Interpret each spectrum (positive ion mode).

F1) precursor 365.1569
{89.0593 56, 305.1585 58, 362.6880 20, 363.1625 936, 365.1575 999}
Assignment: Ion formula probably C14H30KO8+. Another ion of the same compound would help confirm this. RT = 46 s

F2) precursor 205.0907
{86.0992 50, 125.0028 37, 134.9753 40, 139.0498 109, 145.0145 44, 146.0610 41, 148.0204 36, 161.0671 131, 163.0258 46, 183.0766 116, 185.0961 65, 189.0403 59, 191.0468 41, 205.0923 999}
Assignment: No annotation. RT = 57 s

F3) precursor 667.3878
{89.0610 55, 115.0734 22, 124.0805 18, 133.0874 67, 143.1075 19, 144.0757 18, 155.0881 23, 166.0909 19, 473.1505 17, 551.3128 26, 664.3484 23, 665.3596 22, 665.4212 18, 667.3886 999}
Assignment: The ion is C30H60NaO14+. Another ion of the same compound would help confirm this. RT = 181 s

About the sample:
Organism or sample type: Homo sapiens
Mass spectrometer: maXis
Preparation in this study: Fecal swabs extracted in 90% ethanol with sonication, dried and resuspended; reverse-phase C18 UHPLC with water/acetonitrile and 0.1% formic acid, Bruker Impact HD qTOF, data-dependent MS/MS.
Material: feces (swab extract)
Extract: 90% ethanol
Title: AMG 500 09202016
Keywords: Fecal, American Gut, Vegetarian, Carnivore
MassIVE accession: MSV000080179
